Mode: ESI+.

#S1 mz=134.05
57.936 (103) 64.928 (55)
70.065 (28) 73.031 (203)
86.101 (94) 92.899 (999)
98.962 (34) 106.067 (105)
Likely inorganic or metal-containing ion. Retention 2.1 min.

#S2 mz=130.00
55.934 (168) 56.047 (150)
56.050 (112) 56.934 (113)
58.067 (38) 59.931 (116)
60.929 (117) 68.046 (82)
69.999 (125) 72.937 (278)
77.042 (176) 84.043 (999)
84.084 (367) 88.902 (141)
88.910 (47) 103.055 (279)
Likely inorganic or metal-containing ion. This scan alone may not settle the call. Retention 2.1 min.

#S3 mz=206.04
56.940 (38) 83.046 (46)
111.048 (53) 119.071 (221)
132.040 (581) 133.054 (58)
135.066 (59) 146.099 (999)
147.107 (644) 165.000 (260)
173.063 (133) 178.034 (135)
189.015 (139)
Likely inorganic or metal-containing ion. This scan alone may not settle the call. Retention 2.1 min.

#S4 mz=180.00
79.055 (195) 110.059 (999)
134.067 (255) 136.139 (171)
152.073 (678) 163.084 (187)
Likely inorganic or metal-containing ion. This scan alone may not settle the call. Retention 2.1 min.

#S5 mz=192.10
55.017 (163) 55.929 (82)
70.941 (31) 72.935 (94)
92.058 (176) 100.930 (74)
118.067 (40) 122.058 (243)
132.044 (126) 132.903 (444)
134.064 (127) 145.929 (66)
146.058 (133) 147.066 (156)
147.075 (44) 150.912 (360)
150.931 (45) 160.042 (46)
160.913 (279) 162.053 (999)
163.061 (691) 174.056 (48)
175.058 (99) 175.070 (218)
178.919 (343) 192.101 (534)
Likely inorganic or metal-containing ion. This scan alone may not settle the call. Retention 2.1 min.

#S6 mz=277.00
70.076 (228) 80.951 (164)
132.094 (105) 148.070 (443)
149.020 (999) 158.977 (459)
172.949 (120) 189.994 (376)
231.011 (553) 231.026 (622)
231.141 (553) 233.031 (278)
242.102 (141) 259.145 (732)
Likely inorganic or metal-containing ion. This scan alone may not settle the call. Retention 2.1 min.

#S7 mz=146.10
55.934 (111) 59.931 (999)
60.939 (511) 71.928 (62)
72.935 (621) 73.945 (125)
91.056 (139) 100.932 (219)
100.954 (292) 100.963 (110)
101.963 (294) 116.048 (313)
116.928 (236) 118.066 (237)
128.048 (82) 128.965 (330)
Likely inorganic or metal-containing ion. Retention 2.1 min.

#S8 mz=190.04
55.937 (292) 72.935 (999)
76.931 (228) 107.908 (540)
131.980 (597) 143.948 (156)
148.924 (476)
Likely inorganic or metal-containing ion. This scan alone may not settle the call. Retention 2.1 min.

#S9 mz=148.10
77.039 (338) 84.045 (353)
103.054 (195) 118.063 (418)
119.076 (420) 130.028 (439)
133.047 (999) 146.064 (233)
Likely inorganic or metal-containing ion. This scan alone may not settle the call. Retention 2.1 min.

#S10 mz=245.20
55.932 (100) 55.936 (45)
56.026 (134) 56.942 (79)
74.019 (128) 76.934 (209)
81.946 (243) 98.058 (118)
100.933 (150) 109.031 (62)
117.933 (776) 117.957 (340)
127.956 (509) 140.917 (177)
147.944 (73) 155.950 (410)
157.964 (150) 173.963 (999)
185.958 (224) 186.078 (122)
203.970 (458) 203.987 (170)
Likely inorganic or metal-containing ion. Retention 2.1 min.

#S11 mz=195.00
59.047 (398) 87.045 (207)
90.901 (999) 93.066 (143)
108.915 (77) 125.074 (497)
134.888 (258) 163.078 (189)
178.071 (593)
Likely inorganic or metal-containing ion. This scan alone may not settle the call. Retention 2.1 min.

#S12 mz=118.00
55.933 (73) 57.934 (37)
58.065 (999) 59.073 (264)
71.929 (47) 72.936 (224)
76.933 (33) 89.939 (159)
Likely inorganic or metal-containing ion. This scan alone may not settle the call. Retention 2.1 min.

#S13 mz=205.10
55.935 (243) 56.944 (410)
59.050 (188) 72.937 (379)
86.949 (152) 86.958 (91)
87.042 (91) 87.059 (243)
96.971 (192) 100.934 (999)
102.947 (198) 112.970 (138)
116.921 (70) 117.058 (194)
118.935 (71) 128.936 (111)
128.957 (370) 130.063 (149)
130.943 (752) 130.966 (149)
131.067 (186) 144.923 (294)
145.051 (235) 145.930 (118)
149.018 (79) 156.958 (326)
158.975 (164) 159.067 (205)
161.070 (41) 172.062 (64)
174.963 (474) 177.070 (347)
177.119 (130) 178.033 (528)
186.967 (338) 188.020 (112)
Likely inorganic or metal-containing ion. This scan alone may not settle the call. Retention 2.1 min.

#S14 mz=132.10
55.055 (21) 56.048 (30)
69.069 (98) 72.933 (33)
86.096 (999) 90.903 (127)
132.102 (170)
Low-mass fragments fit 86.096 C5H12N+. Often a marker: 86.096 (leucine or isoleucine immonium); isomers are possible. No formula scored well. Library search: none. Retention 2.1 min.

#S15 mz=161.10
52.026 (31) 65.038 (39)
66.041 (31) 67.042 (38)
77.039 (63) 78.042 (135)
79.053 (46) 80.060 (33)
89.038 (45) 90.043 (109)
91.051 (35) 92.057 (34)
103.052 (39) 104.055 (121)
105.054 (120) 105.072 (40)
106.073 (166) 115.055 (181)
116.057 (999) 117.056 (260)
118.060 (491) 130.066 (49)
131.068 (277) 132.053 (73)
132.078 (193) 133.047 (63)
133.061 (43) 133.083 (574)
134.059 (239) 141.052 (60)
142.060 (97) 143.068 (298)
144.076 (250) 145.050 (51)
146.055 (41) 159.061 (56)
Likely inorganic or metal-containing ion. This scan alone may not settle the call. Retention 2.1 min.

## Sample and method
Sample origin: Mus musculus
Mass spectrometer: ABI Sciex 5600 TripleTOF
Material: serum
Genotype: Ahr knockout (Ahr-/-)
Treatment: none (chow diet)
Sample: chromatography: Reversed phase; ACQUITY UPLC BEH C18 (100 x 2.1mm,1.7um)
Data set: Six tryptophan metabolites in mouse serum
